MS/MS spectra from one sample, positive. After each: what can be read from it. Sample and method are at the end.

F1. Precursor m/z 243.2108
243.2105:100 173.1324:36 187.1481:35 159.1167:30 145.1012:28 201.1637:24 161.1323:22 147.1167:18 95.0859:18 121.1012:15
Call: Small ions: 173.1324 C13H17+, 161.1323 C12H17+, 95.0859 C7H11+. RT 6.1 min.

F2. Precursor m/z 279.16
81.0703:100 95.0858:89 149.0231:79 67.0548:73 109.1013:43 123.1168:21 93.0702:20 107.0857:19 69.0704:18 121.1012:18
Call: Small ions: 109.1013 C8H13+, 107.0857 C8H11+, 95.0858 C7H11+, 93.0702 C7H9+, 81.0703 C6H9+, 69.0704 C5H9+, 67.0548 C5H7+. RT 6.1 min.

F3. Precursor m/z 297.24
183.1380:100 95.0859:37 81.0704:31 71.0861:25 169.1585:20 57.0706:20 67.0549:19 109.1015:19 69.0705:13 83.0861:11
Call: Small ions: 95.0859 C7H11+, 83.0861 C6H11+, 81.0704 C6H9+, 71.0861 C5H11+, 69.0705 C5H9+, 67.0549 C5H7+, 57.0706 C4H9+. RT 6.3 min.

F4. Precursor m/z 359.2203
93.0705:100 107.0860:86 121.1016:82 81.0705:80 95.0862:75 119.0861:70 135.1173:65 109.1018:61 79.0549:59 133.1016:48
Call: Small ions: 119.0861 C9H11+, 109.1018 C8H13+, 107.0860 C8H11+, 95.0862 C7H11+, 93.0705 C7H9+, 81.0705 C6H9+, 79.0549 C6H7+. RT 6.2 min.

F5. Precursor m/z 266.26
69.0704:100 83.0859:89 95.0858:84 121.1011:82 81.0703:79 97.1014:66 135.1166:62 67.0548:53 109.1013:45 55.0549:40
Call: Small ions: 109.1013 C8H13+, 97.1014 C7H13+, 95.0858 C7H11+, 83.0859 C6H11+, 81.0703 C6H9+, 69.0704 C5H9+, 67.0548 C5H7+, 55.0549 C4H7+. RT 6.1 min.

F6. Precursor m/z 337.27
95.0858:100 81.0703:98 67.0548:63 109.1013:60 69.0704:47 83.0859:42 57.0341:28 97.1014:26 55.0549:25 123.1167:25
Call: Small ions: 109.1013 C8H13+, 97.1014 C7H13+, 95.0858 C7H11+, 83.0859 C6H11+, 81.0703 C6H9+, 69.0704 C5H9+, 67.0548 C5H7+, 57.0341 C3H5O+, 55.0549 C4H7+. RT 6.1 min.

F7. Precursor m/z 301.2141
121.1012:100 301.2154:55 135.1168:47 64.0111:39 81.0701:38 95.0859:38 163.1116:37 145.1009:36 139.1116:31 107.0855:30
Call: Small ions: 107.0855 C8H11+, 95.0859 C7H11+, 81.0701 C6H9+. RT 6.3 min.

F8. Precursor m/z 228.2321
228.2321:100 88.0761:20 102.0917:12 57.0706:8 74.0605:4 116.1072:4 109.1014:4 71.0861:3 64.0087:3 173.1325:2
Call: Small ions: 88.0761 C4H10NO+, 74.0605 C3H8NO+, 71.0861 C5H11+, 57.0706 C4H9+. RT 6.3 min.

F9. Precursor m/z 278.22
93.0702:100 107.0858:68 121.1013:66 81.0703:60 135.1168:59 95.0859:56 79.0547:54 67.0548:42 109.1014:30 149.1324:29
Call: Tentatively the lipid FA 18:3;O (C18H30O3, [M+H-H2O]+). What was isolated is the M+1 isotope of that ion. Confidence 0.62. RT 6.3 min.

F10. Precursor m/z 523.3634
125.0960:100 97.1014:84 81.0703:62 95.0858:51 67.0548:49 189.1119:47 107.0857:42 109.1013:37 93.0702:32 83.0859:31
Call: Small ions: 109.1013 C8H13+, 107.0857 C8H11+, 97.1014 C7H13+, 95.0858 C7H11+, 93.0702 C7H9+, 83.0859 C6H11+, 81.0703 C6H9+, 67.0548 C5H7+. RT 6.3 min.

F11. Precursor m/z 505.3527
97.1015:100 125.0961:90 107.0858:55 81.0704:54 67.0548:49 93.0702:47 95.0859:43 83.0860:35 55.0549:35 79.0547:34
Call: Small ions: 107.0858 C8H11+, 97.1015 C7H13+, 95.0859 C7H11+, 93.0702 C7H9+, 83.0860 C6H11+, 81.0704 C6H9+, 79.0547 C6H7+, 67.0548 C5H7+, 55.0549 C4H7+. RT 6.3 min.

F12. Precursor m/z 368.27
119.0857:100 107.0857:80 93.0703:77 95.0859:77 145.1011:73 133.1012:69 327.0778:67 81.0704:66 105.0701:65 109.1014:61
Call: Small ions: 119.0857 C9H11+, 109.1014 C8H13+, 107.0857 C8H11+, 105.0701 C8H9+, 95.0859 C7H11+, 93.0703 C7H9+, 81.0704 C6H9+. RT 6.4 min.

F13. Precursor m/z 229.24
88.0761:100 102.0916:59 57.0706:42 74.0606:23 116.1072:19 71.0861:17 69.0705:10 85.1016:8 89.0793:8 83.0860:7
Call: No confident match or formula. RT 6.3 min.

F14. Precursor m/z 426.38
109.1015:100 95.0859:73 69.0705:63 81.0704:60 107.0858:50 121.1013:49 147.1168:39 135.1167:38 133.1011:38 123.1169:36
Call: Ion formula probably C30H49O+. What was isolated is the M+1 isotope of that ion. Confidence 0.84. RT 6.4 min.

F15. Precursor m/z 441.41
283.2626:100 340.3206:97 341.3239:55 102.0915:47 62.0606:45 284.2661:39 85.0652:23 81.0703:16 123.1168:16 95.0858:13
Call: Ion formula probably C27H54NO3+. What was isolated is the M+1 isotope of that ion. Confidence 0.66. RT 6.2 min.

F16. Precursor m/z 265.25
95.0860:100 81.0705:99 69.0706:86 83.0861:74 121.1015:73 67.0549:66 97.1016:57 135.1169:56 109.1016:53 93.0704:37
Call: Unassigned. RT 6.2 min.

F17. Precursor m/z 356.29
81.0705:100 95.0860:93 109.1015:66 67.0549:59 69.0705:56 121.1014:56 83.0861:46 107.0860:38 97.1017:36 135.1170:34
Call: Small ions: 109.1015 C8H13+, 107.0860 C8H11+, 97.1017 C7H13+, 95.0860 C7H11+, 83.0861 C6H11+, 81.0705 C6H9+, 69.0705 C5H9+, 67.0549 C5H7+. RT 6.2 min.

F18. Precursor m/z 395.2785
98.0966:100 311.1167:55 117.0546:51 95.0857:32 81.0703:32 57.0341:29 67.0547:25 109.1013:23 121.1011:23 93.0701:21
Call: Small ions: 117.0546 C5H9O3+, 109.1013 C8H13+, 98.0966 C6H12N+, 95.0857 C7H11+, 93.0701 C7H9+, 81.0703 C6H9+, 67.0547 C5H7+, 57.0341 C3H5O+. RT 6.2 min.

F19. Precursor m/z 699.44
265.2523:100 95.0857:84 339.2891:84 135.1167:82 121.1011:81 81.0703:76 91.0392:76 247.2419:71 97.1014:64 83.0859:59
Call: Small ions: 97.1014 C7H13+, 95.0857 C7H11+, 91.0392 C3H7O3+, 83.0859 C6H11+, 81.0703 C6H9+. RT 6.1 min.

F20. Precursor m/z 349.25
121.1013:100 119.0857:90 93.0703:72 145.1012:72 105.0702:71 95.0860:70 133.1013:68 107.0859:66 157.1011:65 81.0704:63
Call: Small ions: 157.1011 C12H13+, 119.0857 C9H11+, 107.0859 C8H11+, 105.0702 C8H9+, 95.0860 C7H11+, 93.0703 C7H9+, 81.0704 C6H9+. RT 6.4 min.

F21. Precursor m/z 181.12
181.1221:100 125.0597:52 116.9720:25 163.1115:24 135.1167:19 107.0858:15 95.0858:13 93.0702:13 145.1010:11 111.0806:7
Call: Small ions: 107.0858 C8H11+. RT 6.1 min.

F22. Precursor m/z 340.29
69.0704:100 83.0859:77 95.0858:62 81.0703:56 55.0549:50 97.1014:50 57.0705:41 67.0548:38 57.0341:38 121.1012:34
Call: Small ions: 97.1014 C7H13+, 95.0858 C7H11+, 83.0859 C6H11+, 81.0703 C6H9+, 69.0704 C5H9+, 67.0548 C5H7+, 57.0705 C4H9+, 57.0341 C3H5O+, 55.0549 C4H7+. RT 6.1 min.

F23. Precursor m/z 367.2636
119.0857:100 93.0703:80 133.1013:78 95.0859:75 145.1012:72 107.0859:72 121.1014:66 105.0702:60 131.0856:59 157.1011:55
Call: Small ions: 157.1011 C12H13+, 119.0857 C9H11+, 107.0859 C8H11+, 105.0702 C8H9+, 95.0859 C7H11+, 93.0703 C7H9+. RT 6.4 min.

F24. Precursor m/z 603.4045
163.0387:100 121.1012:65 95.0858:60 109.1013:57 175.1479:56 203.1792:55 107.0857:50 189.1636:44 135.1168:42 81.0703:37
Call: Small ions: 109.1013 C8H13+, 107.0857 C8H11+, 95.0858 C7H11+, 81.0703 C6H9+. RT 6.3 min.

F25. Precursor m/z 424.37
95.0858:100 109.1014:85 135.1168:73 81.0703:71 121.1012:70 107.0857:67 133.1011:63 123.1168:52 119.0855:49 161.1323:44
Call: Small ions: 161.1323 C12H17+, 119.0855 C9H11+, 109.1014 C8H13+, 107.0857 C8H11+, 95.0858 C7H11+, 81.0703 C6H9+. RT 6.3 min.

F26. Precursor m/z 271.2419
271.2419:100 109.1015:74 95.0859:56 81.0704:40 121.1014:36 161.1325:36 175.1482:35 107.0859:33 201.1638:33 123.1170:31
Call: Small ions: 161.1325 C12H17+, 109.1015 C8H13+, 107.0859 C8H11+, 95.0859 C7H11+, 81.0704 C6H9+. RT 6.4 min.

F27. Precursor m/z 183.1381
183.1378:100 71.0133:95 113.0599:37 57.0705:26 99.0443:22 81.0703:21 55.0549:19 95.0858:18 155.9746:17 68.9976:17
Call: Small ions: 95.0858 C7H11+, 81.0703 C6H9+, 71.0133 C3H3O2+, 57.0705 C4H9+, 55.0549 C4H7+. RT 6.3 min.

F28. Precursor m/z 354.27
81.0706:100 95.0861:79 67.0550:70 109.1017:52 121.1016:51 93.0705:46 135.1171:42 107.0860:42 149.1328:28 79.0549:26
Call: Small ions: 149.1328 C11H17+, 109.1017 C8H13+, 107.0860 C8H11+, 95.0861 C7H11+, 93.0705 C7H9+, 81.0706 C6H9+, 79.0549 C6H7+, 67.0550 C5H7+. RT 6.2 min.

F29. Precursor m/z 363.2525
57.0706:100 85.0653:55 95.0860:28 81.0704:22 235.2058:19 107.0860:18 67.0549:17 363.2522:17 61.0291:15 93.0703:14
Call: Small ions: 107.0860 C8H11+, 95.0860 C7H11+, 93.0703 C7H9+, 85.0653 C5H9O+, 81.0704 C6H9+, 67.0549 C5H7+, 61.0291 C2H5O2+, 57.0706 C4H9+. RT 6.3 min.

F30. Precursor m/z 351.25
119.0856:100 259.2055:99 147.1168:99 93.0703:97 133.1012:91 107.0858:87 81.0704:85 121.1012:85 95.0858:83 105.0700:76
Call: Small ions: 119.0856 C9H11+, 107.0858 C8H11+, 105.0700 C8H9+, 95.0858 C7H11+, 93.0703 C7H9+, 81.0704 C6H9+. RT 6.4 min.

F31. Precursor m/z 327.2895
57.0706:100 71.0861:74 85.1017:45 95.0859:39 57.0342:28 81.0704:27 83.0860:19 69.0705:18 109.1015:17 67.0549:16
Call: Small ions: 109.1015 C8H13+, 95.0859 C7H11+, 85.1017 C6H13+, 83.0860 C6H11+, 81.0704 C6H9+, 71.0861 C5H11+, 69.0705 C5H9+, 67.0549 C5H7+, 57.0706 C4H9+, 57.0342 C3H5O+. RT 6.3 min.

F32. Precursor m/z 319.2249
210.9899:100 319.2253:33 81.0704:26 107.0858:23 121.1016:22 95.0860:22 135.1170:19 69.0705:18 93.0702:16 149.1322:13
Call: Small ions: 149.1322 C11H17+, 107.0858 C8H11+, 95.0860 C7H11+, 93.0702 C7H9+, 81.0704 C6H9+, 69.0705 C5H9+. RT 6.3 min.

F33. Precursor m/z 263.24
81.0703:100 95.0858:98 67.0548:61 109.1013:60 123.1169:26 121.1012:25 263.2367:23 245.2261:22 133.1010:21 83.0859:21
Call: Not annotated. RT 6.1 min.

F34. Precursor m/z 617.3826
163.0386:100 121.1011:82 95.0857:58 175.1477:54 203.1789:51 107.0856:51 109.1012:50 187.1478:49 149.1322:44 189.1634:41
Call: Small ions: 149.1322 C11H17+, 109.1012 C8H13+, 107.0856 C8H11+, 95.0857 C7H11+. RT 6.1 min.

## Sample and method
Species: Euphorbiaceae
Instrument: Q-Exactive Plus
Preparation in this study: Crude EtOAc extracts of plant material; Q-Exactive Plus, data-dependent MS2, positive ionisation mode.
Sample: setting: New Caledonia; material: plant crude extract; method: Q-Exactive Plus, ddMS2, positive mode; extract: ethyl acetate
Data set: New Caledonian Euphorbiaceae part1
Repository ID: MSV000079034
